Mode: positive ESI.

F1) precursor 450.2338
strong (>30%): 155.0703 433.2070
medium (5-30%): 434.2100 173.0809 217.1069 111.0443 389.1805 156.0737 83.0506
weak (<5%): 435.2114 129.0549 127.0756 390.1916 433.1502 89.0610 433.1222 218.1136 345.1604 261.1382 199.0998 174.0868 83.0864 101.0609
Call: Likely 1,4,7,14,17,20-hexaoxacyclohexacosane-8,13,21,26-tetrone, O=C1CCCCC(=O)OCCOCCOC(=O)CCCCC(=O)OCCOCCO1 (C20H32O10, [M+NH4]+). Likely class: Carboxylic acids and derivatives. Confidence 0.74. It comes off at 6.9 min.
Ranked candidates for C20H32O10 [M+NH4]+: 1,4,7,14,17,20-hexaoxacyclohexacosane-8,13,21,26-tetrone, O=C1CCCCC(=O)OCCOCCOC(=O)CCCCC(=O)OCCOCCO1 (74%); not listed (26%)
Assigned peaks: 433.2070 = C20H33O10+ (NH3 lost); 389.1805 = C18H29O9+ (C2H7NO lost); 217.1069 = C10H17O5+; 173.0809 = C8H13O4+; 155.0703 = C8H11O3+; 111.0443 = C6H7O2+; 83.0506 = C5H7O+

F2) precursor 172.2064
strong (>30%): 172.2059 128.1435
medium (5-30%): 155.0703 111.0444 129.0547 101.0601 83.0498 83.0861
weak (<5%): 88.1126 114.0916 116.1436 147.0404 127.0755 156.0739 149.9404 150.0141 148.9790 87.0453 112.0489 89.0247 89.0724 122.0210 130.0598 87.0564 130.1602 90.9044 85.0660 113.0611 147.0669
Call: Ion formula probably C11H26N+. This spectrum alone may not be enough to confirm it. It comes off at 6.9 min.

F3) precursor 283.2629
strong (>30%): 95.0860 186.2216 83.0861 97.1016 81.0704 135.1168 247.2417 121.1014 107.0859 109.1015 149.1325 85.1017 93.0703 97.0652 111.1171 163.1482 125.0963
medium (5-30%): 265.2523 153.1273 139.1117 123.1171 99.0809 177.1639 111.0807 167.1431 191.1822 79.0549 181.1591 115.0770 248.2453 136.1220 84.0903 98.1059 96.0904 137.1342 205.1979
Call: Ion formula probably C18H35O2+. A better scan would help confirm this. Confidence 0.90. It comes off at 7.0 min.
Assigned peaks: 265.2523 = C18H33O+ (H2O lost); 247.2417 = C18H31+ (2 H2O lost); 205.1979 = C15H25+ (C3H10O2 lost); 181.1591 = C12H21O+; 167.1431 = C11H19O+; 153.1273 = C10H17O+; 149.1325 = C11H17+; 139.1117 = C9H15O+; 137.1342 = C10H17+; 135.1168 = C10H15+; 125.0963 = C8H13O+; 123.1171 = C9H15+; 121.1014 = C9H13+; 115.0770 = C6H11O2+; 111.1171 = C8H15+; 111.0807 = C7H11O+; 109.1015 = C8H13+; 107.0859 = C8H11+; 99.0809 = C6H11O+; 97.1016 = C7H13+; 97.0652 = C6H9O+; 95.0860 = C7H11+; 93.0703 = C7H9+; 85.1017 = C6H13+; 83.0861 = C6H11+; 81.0704 = C6H9+; 79.0549 = C6H7+

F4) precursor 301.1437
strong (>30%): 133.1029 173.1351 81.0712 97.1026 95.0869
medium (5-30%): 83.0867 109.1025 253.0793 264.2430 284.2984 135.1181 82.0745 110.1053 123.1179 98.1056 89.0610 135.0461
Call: C16H22NaO4+; most likely C16H22O4 as [M+Na]+. No structure assigned. A better scan would help confirm this. Confidence 0.71. It comes off at 6.9 min.
Assigned peaks: 135.1181 = C10H15+; 135.0461 = C8H7O2+; 133.1029 = C10H13+; 123.1179 = C9H15+; 109.1025 = C8H13+; 97.1026 = C7H13+; 95.0869 = C7H11+; 83.0867 = C6H11+; 81.0712 = C6H9+

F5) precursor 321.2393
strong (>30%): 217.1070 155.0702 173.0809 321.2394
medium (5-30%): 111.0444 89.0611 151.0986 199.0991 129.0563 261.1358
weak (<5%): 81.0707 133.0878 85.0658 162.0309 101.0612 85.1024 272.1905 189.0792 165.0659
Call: Ion formula probably C18H34NaO3+. A better scan would help confirm this. It comes off at 6.9 min.

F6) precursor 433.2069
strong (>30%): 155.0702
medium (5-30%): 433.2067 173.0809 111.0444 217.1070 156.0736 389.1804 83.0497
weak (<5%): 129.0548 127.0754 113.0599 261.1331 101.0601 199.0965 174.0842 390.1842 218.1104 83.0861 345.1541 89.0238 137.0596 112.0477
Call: Tentatively 1,4,7,14,17,20-hexaoxacyclohexacosane-8,13,21,26-tetrone, O=C1CCCCC(=O)OCCOCCOC(=O)CCCCC(=O)OCCOCCO1 (C20H32O10, [M+H]+). Likely class: Carboxylic acids and derivatives. Confidence 0.67. It comes off at 7.0 min.
Ranked candidates for C20H32O10 [M+H]+: 1,4,7,14,17,20-hexaoxacyclohexacosane-8,13,21,26-tetrone, O=C1CCCCC(=O)OCCOCCOC(=O)CCCCC(=O)OCCOCCO1 (67%); not listed (33%)
Assigned peaks: 433.2067 = C20H33O10+ precursor; 389.1804 = C18H29O9+ (C2H4O lost); 217.1070 = C10H17O5+; 173.0809 = C8H13O4+; 155.0702 = C8H11O3+; 129.0548 = C6H9O3+; 127.0754 = C7H11O2+; 111.0444 = C6H7O2+; 83.0497 = C5H7O+

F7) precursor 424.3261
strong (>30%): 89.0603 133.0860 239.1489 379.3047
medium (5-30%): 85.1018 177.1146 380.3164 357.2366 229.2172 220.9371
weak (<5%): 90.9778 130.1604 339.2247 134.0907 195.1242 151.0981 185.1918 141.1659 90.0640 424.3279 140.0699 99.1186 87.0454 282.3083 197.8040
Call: Ion formula probably C21H46NO7+. Confidence 0.58. It comes off at 6.9 min.
Ranked candidates for C21H42O7 [M+NH4]+: CCCCCCCCCCOCCOCCOCCOCCOCCOC=O (in silico) (13%); not listed (87%)
Assigned peaks: 424.3279 = C21H46NO7+ precursor; 379.3047 = C20H43O6+ (CH3NO lost); 239.1489 = C10H23O6+; 229.2172 = C14H29O2+; 177.1146 = C8H17O4+; 133.0860 = C6H13O3+; 89.0603 = C4H9O2+; 85.1018 = C6H13+

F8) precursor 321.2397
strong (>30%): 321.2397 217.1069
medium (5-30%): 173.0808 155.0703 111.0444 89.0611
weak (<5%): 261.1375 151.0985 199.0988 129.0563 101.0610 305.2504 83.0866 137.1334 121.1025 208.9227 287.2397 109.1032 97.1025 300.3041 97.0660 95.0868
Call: Ion formula probably C18H34NaO3+. A better scan would help confirm this. It comes off at 7.0 min.

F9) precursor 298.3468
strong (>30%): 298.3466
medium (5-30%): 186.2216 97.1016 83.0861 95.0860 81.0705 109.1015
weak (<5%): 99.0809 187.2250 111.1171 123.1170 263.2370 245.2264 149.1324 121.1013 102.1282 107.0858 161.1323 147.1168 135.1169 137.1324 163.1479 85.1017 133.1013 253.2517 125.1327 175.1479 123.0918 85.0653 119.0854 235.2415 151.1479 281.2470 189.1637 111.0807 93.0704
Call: The ion is C20H44N+. Likely class: Organonitrogen compounds. A better scan would help confirm this. Confidence 0.94. It comes off at 6.9 min.
Assigned peaks: 298.3466 = C20H44N+ precursor; 186.2216 = C12H28N+; 125.1327 = C9H17+; 111.1171 = C8H15+; 102.1282 = C6H16N+; 97.1016 = C7H13+; 85.1017 = C6H13+; 83.0861 = C6H11+

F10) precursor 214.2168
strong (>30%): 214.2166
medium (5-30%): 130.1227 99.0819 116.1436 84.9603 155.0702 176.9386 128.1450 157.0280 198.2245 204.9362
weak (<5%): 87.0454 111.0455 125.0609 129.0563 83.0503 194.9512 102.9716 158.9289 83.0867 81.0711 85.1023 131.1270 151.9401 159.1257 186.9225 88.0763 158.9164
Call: Ion formula probably C13H28NO+. A better scan would help confirm this. It comes off at 7.0 min.

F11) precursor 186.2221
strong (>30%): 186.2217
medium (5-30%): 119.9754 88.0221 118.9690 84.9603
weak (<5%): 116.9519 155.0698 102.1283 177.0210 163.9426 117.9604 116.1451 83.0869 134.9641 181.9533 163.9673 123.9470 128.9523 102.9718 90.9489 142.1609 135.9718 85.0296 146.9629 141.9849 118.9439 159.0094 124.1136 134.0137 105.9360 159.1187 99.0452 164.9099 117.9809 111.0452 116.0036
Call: Ion formula probably C12H28N+. A better scan would help confirm this. It comes off at 7.0 min.

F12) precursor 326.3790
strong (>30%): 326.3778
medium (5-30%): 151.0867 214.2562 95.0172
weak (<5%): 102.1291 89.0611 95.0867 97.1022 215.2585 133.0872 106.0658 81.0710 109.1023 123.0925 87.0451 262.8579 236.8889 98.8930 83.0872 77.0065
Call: The ion is C22H48N+. A better scan would help confirm this. It comes off at 7.0 min.

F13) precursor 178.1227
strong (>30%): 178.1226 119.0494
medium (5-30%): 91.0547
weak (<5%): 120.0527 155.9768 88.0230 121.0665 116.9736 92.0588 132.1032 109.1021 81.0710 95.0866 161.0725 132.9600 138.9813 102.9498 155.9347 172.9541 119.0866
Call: The ion is C11H16NO+. A better scan would help confirm this. Confidence 0.96. It comes off at 7.0 min.
Assigned peaks: 178.1226 = C11H16NO+ precursor; 121.0665 = C8H9O+ (C3H7N lost); 119.0494 = C8H7O+ (C3H9N lost); 91.0547 = C7H7+ (C4H9NO lost)

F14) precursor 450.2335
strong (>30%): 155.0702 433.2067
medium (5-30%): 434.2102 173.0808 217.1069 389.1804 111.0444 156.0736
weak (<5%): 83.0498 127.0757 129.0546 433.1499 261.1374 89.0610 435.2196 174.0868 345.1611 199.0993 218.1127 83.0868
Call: Likely 1,4,7,14,17,20-hexaoxacyclohexacosane-8,13,21,26-tetrone, O=C1CCCCC(=O)OCCOCCOC(=O)CCCCC(=O)OCCOCCO1 (C20H32O10, [M+NH4]+). Likely class: Carboxylic acids and derivatives. Confidence 0.74. It comes off at 7.0 min.
Ranked candidates for C20H32O10 [M+NH4]+: 1,4,7,14,17,20-hexaoxacyclohexacosane-8,13,21,26-tetrone, O=C1CCCCC(=O)OCCOCCOC(=O)CCCCC(=O)OCCOCCO1 (74%); not listed (26%)
Assigned peaks: 433.2067 = C20H33O10+ (NH3 lost); 389.1804 = C18H29O9+ (C2H7NO lost); 217.1069 = C10H17O5+; 173.0808 = C8H13O4+; 155.0702 = C8H11O3+; 127.0757 = C7H11O2+; 111.0444 = C6H7O2+; 83.0498 = C5H7O+

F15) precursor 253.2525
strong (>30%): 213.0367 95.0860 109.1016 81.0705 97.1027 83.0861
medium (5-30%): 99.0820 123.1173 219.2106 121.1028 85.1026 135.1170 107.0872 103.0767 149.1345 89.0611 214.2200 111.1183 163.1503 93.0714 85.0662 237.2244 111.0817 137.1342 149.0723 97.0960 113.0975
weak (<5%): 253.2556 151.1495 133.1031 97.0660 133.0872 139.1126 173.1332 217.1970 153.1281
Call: The ion is C17H33O+. A better scan would help confirm this. Confidence 0.94. It comes off at 6.9 min.
Assigned peaks: 253.2556 = C17H33O+ precursor; 237.2244 = C16H29O+ (CH4 lost); 219.2106 = C16H27+ (CH6O lost); 151.1495 = C11H19+; 137.1342 = C10H17+; 135.1170 = C10H15+; 123.1173 = C9H15+; 121.1028 = C9H13+; 113.0975 = C7H13O+; 111.1183 = C8H15+; 111.0817 = C7H11O+; 109.1016 = C8H13+; 107.0872 = C8H11+; 99.0820 = C6H11O+; 97.1027 = C7H13+; 95.0860 = C7H11+; 93.0714 = C7H9+; 85.1026 = C6H13+; 85.0662 = C5H9O+; 83.0861 = C6H11+; 81.0705 = C6H9+

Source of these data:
Sample origin: Homo sapiens
Instrument: Q Exactive
Study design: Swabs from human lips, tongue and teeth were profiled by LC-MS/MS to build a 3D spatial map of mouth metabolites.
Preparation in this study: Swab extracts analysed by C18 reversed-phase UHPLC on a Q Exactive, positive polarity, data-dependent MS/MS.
Method: C18 RP-UHPLC, Q Exactive, positive mode
Material: mouth swab
Study: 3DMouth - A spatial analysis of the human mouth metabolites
